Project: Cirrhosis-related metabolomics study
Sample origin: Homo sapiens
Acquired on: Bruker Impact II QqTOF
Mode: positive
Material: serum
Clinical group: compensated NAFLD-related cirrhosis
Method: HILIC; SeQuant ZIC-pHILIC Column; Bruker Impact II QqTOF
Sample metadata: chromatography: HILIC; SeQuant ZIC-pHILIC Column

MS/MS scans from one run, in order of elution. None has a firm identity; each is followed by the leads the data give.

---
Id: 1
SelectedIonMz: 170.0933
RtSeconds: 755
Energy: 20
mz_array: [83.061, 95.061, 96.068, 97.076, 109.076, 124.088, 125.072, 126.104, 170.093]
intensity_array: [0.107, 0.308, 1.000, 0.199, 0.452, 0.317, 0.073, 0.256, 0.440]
annotation: ["C4H7N2+ (C3H5NO2 lost)", "C5H7N2+ (C2H5NO2 lost)", null, "C5H9N2+ (C2H3NO2 lost)", "C6H9N2+ (CH3NO2 lost)", "C6H10N3+ (CH2O2 lost)", "C6H9N2O+ (CH3NO lost)", "C6H12N3+ (CO2 lost)", "precursor"]
Assignment: Tentatively 3-methylhistidine, Cn1cncc1CC(N)C(=O)O (C7H11N3O2, [M+H]+).
Structure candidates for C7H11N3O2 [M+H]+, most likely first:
  3-methylhistidine, Cn1cncc1CC(N)C(=O)O: 0.59
  1-Methyl-L-histidine, Cn1cnc(CC(N)C(=O)O)c1: 0.19
  other: 0.22

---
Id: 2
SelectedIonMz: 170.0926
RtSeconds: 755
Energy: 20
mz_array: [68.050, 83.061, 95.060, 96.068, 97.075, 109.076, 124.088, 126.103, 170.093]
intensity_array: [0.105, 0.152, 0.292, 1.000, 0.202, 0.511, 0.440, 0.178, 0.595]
annotation: ["C4H6N+ (C3H6N2O2 lost)", "C4H7N2+ (C3H5NO2 lost)", "C5H7N2+ (C2H5NO2 lost)", null, "C5H9N2+ (C2H3NO2 lost)", "C6H9N2+ (CH3NO2 lost)", "C6H10N3+ (CH2O2 lost)", "C6H12N3+ (CO2 lost)", "precursor"]
Assignment: Tentatively 3-methylhistidine, Cn1cncc1CC(N)C(=O)O (C7H11N3O2, [M+H]+).
Structure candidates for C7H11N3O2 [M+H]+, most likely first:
  3-methylhistidine, Cn1cncc1CC(N)C(=O)O: 0.59
  1-Methyl-L-histidine, Cn1cnc(CC(N)C(=O)O)c1: 0.19
  other: 0.22

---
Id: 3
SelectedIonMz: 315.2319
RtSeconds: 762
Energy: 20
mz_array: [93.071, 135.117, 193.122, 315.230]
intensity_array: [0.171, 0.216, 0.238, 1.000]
annotation: ["C7H9+", "C10H15+ (C11H16O2 lost)", "C12H17O2+ (C9H14 lost)", "precursor"]
Assignment: [M+H]+ of C21H30O2; a weak lead is Cannabidiol, C=C(C)C1CCC(C)=CC1c1c(O)cc(CCCCC)cc1O or something close to it.
Structure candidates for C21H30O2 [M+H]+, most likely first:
  delta-8-tetrahydrocannabinol, CCCCCc1cc(O)c2c(c1)OC(C)(C)C1CC=C(C)CC21: 0.17
  Cannabidiol, C=C(C)C1CCC(C)=CC1c1c(O)cc(CCCCC)cc1O: 0.17
  Abnormal cannabidiol, C=C(C)C1CCC(C)=CC1c1c(O)cc(O)cc1CCCCC: 0.05
  other: 0.61

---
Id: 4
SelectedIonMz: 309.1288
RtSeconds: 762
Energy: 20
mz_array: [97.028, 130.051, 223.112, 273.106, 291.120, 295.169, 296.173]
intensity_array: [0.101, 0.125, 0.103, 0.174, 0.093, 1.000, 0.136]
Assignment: Composition C11H21N2O8+; not identified further. A better scan would help confirm this. Much of the strong signal is not assigned to this ion.

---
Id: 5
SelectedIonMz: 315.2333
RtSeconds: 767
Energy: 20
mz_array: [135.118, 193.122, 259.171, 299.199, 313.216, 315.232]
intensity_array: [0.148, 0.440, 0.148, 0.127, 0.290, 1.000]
annotation: ["C10H15+ (C11H16O2 lost)", "C12H17O2+ (C9H14 lost)", "C17H23O2+ (C4H8 lost)", "C20H27O2+ (CH4 lost)", null, "precursor"]
Assignment: Likely formula C21H30O2 ([M+H]+, ion C21H31O2+).
Structure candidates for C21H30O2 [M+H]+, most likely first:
  delta9-Tetrahydrocannabinol, CCCCCc1cc(O)c2c(c1)OC(C)(C)C1CCC(C)=CC21: 0.16
  Cannabidiol, C=C(C)C1CCC(C)=CC1c1c(O)cc(CCCCC)cc1O: 0.13
  other: 0.71

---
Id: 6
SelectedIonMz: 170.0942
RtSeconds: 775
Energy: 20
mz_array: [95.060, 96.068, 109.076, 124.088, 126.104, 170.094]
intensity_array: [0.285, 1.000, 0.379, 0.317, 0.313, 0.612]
annotation: ["C5H7N2+ (C2H5NO2 lost)", null, "C6H9N2+ (CH3NO2 lost)", "C6H10N3+ (CH2O2 lost)", "C6H12N3+ (CO2 lost)", "precursor"]
Assignment: Likely formula C7H11N3O2 ([M+H]+, ion C7H12N3O2+).
Structure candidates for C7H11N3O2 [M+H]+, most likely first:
  1-Methyl-L-histidine, Cn1cnc(CC(N)C(=O)O)c1: 0.29
  3-methylhistidine, Cn1cncc1CC(N)C(=O)O: 0.12
  other: 0.59

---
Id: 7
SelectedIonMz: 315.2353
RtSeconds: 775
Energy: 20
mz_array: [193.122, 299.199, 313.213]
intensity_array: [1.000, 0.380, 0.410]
annotation: ["C12H17O2+ (C9H14 lost)", "C20H27O2+ (CH4 lost)", null]
Assignment: Likely formula C21H30O2 ([M+H]+, ion C21H31O2+).
Structure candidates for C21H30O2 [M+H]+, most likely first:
  delta9-Tetrahydrocannabinol, CCCCCc1cc(O)c2c(c1)OC(C)(C)C1CCC(C)=CC21: 0.16
  Cannabidiol, C=C(C)C1CCC(C)=CC1c1c(O)cc(CCCCC)cc1O: 0.13
  other: 0.71

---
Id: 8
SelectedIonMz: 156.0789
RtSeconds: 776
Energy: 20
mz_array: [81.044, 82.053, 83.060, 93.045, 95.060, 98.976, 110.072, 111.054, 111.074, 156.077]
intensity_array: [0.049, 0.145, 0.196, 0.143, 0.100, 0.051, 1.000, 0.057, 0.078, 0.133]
annotation: ["C4H5N2+ (C2H5NO2 lost)", null, "C4H7N2+ (C2H3NO2 lost)", "C5H5N2+ (CH5NO2 lost)", "C5H7N2+ (CH3NO2 lost)", null, "C5H8N3+ (CH2O2 lost)", "C5H7N2O+ (CH3NO lost)", null, "precursor"]
Assignment: [M+H]+ of C6H9N3O2; a weak lead is histidine, NC(Cc1c[nH]cn1)C(=O)O or something close to it. Likely class: Carboxylic acids and derivatives.
Structure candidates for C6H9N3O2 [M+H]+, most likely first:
  histidine, NC(Cc1c[nH]cn1)C(=O)O: 0.30
  3-Imidazolyl-alanine, NC(Cc1ncc[nH]1)C(=O)O: 0.04
  other: 0.66

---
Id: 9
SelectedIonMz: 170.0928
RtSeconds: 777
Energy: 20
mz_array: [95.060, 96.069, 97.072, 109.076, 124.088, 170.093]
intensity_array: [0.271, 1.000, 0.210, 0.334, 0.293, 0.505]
annotation: ["C5H7N2+ (piece *Cc1cncn1C)", null, null, "C6H9N2+ (CH3NO2 lost)", "C6H10N3+ (CH2O2 lost)", "precursor"]
Assignment: Likely 3-methylhistidine, Cn1cncc1CC(N)C(=O)O (C7H11N3O2, [M+H]+). Likely class: Carboxylic acids and derivatives.
Structure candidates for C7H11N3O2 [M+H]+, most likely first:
  3-methylhistidine, Cn1cncc1CC(N)C(=O)O: 0.74
  1-Methyl-L-histidine, Cn1cnc(CC(N)C(=O)O)c1: 0.05
  other: 0.21

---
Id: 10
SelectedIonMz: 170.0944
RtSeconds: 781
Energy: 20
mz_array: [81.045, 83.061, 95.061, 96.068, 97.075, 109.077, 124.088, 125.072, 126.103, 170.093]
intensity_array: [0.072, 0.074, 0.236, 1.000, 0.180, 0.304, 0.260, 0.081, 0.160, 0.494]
annotation: ["C4H5N2+ (C3H7NO2 lost)", "C4H7N2+ (C3H5NO2 lost)", "C5H7N2+ (C2H5NO2 lost)", null, "C5H9N2+ (C2H3NO2 lost)", "C6H9N2+ (CH3NO2 lost)", "C6H10N3+ (CH2O2 lost)", "C6H9N2O+ (CH3NO lost)", "C6H12N3+ (CO2 lost)", "precursor"]
Assignment: Likely formula C7H11N3O2 ([M+H]+, ion C7H12N3O2+).
Structure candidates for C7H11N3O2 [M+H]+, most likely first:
  1-Methyl-L-histidine, Cn1cnc(CC(N)C(=O)O)c1: 0.30
  3-methylhistidine, Cn1cncc1CC(N)C(=O)O: 0.12
  other: 0.58

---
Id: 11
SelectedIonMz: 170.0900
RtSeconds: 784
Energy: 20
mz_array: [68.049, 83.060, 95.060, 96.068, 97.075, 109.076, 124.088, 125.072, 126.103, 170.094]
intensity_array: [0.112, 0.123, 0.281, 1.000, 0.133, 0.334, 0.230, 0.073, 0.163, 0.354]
annotation: ["C4H6N+ (C3H6N2O2 lost)", "C4H7N2+ (C3H5NO2 lost)", "C5H7N2+ (C2H5NO2 lost)", null, "C5H9N2+ (C2H3NO2 lost)", "C6H9N2+ (CH3NO2 lost)", "C6H10N3+ (CH2O2 lost)", "C6H9N2O+ (CH3NO lost)", "C6H12N3+ (CO2 lost)", "precursor"]
Assignment: Likely formula C7H11N3O2 ([M+H]+, ion C7H12N3O2+).
Structure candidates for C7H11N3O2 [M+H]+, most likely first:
  1-Methyl-L-histidine, Cn1cnc(CC(N)C(=O)O)c1: 0.30
  3-methylhistidine, Cn1cncc1CC(N)C(=O)O: 0.12
  other: 0.58

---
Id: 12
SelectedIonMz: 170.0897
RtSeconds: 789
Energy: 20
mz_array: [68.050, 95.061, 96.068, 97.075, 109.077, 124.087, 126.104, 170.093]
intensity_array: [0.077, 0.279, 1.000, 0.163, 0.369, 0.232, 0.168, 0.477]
annotation: ["C4H6N+ (C3H6N2O2 lost)", "C5H7N2+ (C2H5NO2 lost)", null, "C5H9N2+ (C2H3NO2 lost)", "C6H9N2+ (CH3NO2 lost)", "C6H10N3+ (CH2O2 lost)", "C6H12N3+ (CO2 lost)", "precursor"]
Assignment: Likely formula C7H11N3O2 ([M+H]+, ion C7H12N3O2+).
Structure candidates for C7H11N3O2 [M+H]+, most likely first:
  1-Methyl-L-histidine, Cn1cnc(CC(N)C(=O)O)c1: 0.30
  3-methylhistidine, Cn1cncc1CC(N)C(=O)O: 0.12
  other: 0.58

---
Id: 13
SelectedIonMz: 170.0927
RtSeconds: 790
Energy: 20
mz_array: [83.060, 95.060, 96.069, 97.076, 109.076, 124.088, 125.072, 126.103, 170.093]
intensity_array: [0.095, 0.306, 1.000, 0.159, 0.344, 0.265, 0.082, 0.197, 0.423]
annotation: ["C4H7N2+ (C3H5NO2 lost)", "C5H7N2+ (C2H5NO2 lost)", null, "C5H9N2+ (C2H3NO2 lost)", "C6H9N2+ (CH3NO2 lost)", "C6H10N3+ (CH2O2 lost)", "C6H9N2O+ (CH3NO lost)", "C6H12N3+ (CO2 lost)", "precursor"]
Assignment: Tentatively 3-methylhistidine, Cn1cncc1CC(N)C(=O)O (C7H11N3O2, [M+H]+).
Structure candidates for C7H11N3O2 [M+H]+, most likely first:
  3-methylhistidine, Cn1cncc1CC(N)C(=O)O: 0.58
  1-Methyl-L-histidine, Cn1cnc(CC(N)C(=O)O)c1: 0.19
  other: 0.23

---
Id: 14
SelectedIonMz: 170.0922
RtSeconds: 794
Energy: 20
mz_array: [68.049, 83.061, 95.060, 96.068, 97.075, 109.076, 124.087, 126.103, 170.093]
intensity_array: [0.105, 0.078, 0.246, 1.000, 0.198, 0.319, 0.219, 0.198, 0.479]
annotation: ["C4H6N+ (C3H6N2O2 lost)", "C4H7N2+ (C3H5NO2 lost)", "C5H7N2+ (C2H5NO2 lost)", null, "C5H9N2+ (C2H3NO2 lost)", "C6H9N2+ (CH3NO2 lost)", "C6H10N3+ (CH2O2 lost)", "C6H12N3+ (CO2 lost)", "precursor"]
Assignment: Tentatively 3-methylhistidine, Cn1cncc1CC(N)C(=O)O (C7H11N3O2, [M+H]+).
Structure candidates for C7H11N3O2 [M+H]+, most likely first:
  3-methylhistidine, Cn1cncc1CC(N)C(=O)O: 0.58
  1-Methyl-L-histidine, Cn1cnc(CC(N)C(=O)O)c1: 0.19
  other: 0.23

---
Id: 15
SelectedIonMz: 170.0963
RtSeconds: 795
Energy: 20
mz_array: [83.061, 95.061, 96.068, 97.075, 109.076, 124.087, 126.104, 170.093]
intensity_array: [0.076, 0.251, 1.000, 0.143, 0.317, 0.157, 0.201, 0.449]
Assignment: No annotation.
